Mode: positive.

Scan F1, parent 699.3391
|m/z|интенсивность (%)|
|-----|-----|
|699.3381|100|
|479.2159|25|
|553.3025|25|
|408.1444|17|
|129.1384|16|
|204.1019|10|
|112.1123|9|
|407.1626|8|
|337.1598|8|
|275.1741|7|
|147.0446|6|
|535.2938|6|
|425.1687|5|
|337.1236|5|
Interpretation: Ion formula probably C39H47N4O8+. Another ion of the same compound would help confirm this. Observed at 4.6 min.
Peak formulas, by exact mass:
  699.3381 C39H47N4O8+ (precursor)
  553.3025 C30H41N4O6+
  425.1687 C18H25N4O8+
  408.1444 C23H22NO6+
  337.1236 C24H17O2+
  204.1019 C12H14NO2+
  147.0446 C9H7O2+
  129.1384 C7H17N2+
  112.1123 C7H14N+

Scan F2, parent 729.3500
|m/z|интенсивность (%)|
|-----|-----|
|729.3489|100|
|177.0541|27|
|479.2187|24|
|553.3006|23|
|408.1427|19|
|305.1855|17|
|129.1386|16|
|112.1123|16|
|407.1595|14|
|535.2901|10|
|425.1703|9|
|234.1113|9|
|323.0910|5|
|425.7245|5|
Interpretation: Small ions: 129.1386 C7H17N2+, 112.1123 C7H14N+. Observed at 4.6 min.

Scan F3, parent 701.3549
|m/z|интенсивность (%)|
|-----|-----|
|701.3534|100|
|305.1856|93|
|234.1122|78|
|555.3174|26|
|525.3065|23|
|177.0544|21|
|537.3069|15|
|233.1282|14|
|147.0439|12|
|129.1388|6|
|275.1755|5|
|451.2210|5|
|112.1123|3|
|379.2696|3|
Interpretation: [M+H]+ of C39H48N4O8; best candidate, uncertain: COc1cc(C=CC(=O)NCCCNCCCCN(CCCNC(=O)C=Cc2ccc(O)c(OC)c2)C(=O)C=Cc2ccc(O)cc2)ccc1O. Observed at 4.9 min.
Chance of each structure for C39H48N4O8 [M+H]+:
  COc1cc(C=CC(=O)NCCCNCCCCN(CCCNC(=O)C=Cc2ccc(O)c(OC)c2)C(=O)C=Cc2ccc(O)cc2)ccc1O, p=0.68
  COc1cc(C=CC(=O)NCCCNCCCCN(CCCNC(=O)C=Cc2ccc(O)cc2)C(=O)C=Cc2ccc(O)c(OC)c2)ccc1O (in silico), p=0.03
  not listed, p=0.29
Peak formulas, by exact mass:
  701.3534 C39H49N4O8+ (precursor)
  555.3174 C30H43N4O6+
  537.3069 C30H41N4O5+
  525.3065 C29H41N4O5+
  305.1856 C17H25N2O3+
  275.1755 C16H23N2O2+
  234.1122 C13H16NO3+
  233.1282 C13H17N2O2+
  177.0544 C10H9O3+
  147.0439 C9H7O2+
  129.1388 C7H17N2+

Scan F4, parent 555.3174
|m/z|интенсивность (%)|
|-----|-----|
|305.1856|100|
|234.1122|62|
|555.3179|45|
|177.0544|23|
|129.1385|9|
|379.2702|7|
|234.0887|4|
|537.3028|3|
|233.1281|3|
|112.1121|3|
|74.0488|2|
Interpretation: [M+H]+ of C30H42N4O6; a weak lead is COc1cc(C=CC(=O)NCCCNCCCCNCCCNC(=O)C=Cc2ccc(O)c(OC)c2)ccc1O or something close to it. Class: Phenols. Observed at 4.9 min.
Chance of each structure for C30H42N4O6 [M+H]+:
  COc1cc(C=CC(=O)NCCCNCCCCNCCCNC(=O)C=Cc2ccc(O)c(OC)c2)ccc1O, p=0.35
  COc1cc(C=CC(=O)N(CCCN)CCCCN(CCCN)C(=O)C=Cc2ccc(O)c(OC)c2)ccc1O, p=0.05
  COc1ccc(C=CC(=O)NCCCNCCCCNCCCNC(=O)C=Cc2ccc(OC)c(O)c2)cc1O (in silico), p=0.04
  not listed, p=0.56
Peak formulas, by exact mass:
  555.3179 C30H43N4O6+ (precursor)
  379.2702 C20H35N4O3+
  305.1856 C17H25N2O3+
  234.1122 C13H16NO3+
  177.0544 C10H9O3+
  129.1385 C7H17N2+

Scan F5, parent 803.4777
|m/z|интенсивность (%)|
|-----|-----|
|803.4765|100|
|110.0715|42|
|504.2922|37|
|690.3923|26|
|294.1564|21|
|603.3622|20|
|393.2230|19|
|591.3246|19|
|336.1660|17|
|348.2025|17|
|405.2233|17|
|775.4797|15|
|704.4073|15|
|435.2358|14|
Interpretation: Not annotated. Observed at 5.1 min.

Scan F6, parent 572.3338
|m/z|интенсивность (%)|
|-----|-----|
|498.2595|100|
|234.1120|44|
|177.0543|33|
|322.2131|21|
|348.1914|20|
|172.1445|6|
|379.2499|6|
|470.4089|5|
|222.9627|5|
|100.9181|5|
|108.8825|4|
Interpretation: Small ions: 172.1445 C8H18N3O+. Candidate ion formulas, none certain: C31H46N3O7+ (81% of fragment height). Observed at 5.1 min.

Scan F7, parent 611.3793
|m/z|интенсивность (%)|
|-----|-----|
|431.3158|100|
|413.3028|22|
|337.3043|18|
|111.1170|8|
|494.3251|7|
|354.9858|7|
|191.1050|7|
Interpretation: Ion formula probably C33H55O10+. Class: Steroids and steroid derivatives. Observed at 5.9 min.
Chance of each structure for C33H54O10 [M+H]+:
  CC1COC2(OC3CC4C5CC(OC6OC(CO)C(O)C(O)C6O)C6CC(O)CCC6(C)C5CCC4(C)C3C2C)C(O)C1, p=0.14
  CC1CCC2(OC1)OC1CC3C4CCC5CC(O)C(O)C(OC6OC(CO)C(O)C(O)C6O)C5(C)C4CCC3(C)C1C2C, p=0.07
  not listed, p=0.79
Peak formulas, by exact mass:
  431.3158 C27H43O4+
  111.1170 C8H15+

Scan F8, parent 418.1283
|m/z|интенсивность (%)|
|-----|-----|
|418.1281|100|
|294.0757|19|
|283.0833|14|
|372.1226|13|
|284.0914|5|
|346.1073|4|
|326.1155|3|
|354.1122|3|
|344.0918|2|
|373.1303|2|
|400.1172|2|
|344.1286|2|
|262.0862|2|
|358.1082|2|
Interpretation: Ion C24H20NO6+, likely [M+H]+ of C24H19NO6; structure open. Observed at 6.1 min.
Peak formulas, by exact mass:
  418.1281 C24H20NO6+ (precursor)
  400.1172 C24H18NO5+ (loss of H2O)
  372.1226 C23H18NO4+ (loss of CH2O2)
  358.1082 C22H16NO4+ (loss of C2H4O2)
  354.1122 C23H16NO3+ (loss of CH2O2 + H2O)
  346.1073 C21H16NO4+ (loss of C3H4O2)
  344.1286 C22H18NO3+ (loss of C2H2O3)
  344.0918 C21H14NO4+ (loss of C3H6O2)
  294.0757 C17H12NO4+
  284.0914 C16H14NO4+
  283.0833 C16H13NO4+•
  262.0862 C17H12NO2+

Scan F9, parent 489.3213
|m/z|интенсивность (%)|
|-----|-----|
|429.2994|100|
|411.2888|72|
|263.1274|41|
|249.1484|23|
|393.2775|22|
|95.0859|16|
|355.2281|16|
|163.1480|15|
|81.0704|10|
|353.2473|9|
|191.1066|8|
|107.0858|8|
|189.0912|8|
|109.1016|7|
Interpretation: Ion formula probably C29H45O6+. Observed at 7.2 min.
Peak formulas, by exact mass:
  429.2994 C27H41O4+ (loss of C2H4O2)
  411.2888 C27H39O3+ (loss of C2H6O3)
  393.2775 C27H37O2+ (loss of C2H8O4)
  355.2281 C23H31O3+
  353.2473 C24H33O2+
  263.1274 C15H19O4+
  249.1484 C15H21O3+
  191.1066 C12H15O2+
  189.0912 C12H13O2+
  163.1480 C12H19+
  109.1016 C8H13+
  107.0858 C8H11+
  95.0859 C7H11+
  81.0704 C6H9+

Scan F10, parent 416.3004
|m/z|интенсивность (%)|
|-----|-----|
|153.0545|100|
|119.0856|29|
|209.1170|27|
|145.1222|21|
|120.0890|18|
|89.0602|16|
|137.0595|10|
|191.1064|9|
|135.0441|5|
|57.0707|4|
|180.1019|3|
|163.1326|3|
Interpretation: Small ions: 119.0856 C9H11+, 89.0602 C4H9O2+. Often a marker: 89.0602 (polyethylene glycol unit); isomers are possible. Observed at 7.7 min.

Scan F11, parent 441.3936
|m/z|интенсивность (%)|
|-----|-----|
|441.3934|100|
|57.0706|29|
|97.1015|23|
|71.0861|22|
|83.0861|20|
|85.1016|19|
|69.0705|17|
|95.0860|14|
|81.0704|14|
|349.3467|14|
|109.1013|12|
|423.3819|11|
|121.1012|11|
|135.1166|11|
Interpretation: A weak lead: MG 24:1, C27H52O4, [M+H]+. Observed at 8.4 min.
Peak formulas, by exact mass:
  441.3934 C27H53O4+ (precursor)
  423.3819 C27H51O3+ (loss of H2O)
  349.3467 C24H45O+ (loss of C3H8O3)
  135.1166 C10H15+
  121.1012 C9H13+
  109.1013 C8H13+
  97.1015 C7H13+
  95.0860 C7H11+
  85.1016 C6H13+
  83.0861 C6H11+
  81.0704 C6H9+
  71.0861 C5H11+
  69.0705 C5H9+
  57.0706 C4H9+

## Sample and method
Source: Tradescantia spathacea
Mass spectrometer: Orbitrap Fusion
Study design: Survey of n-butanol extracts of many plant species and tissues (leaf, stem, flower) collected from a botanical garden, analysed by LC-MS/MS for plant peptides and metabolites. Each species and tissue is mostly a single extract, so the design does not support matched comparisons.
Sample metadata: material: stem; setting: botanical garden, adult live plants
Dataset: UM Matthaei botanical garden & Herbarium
Tags: Plant peptides
Accession: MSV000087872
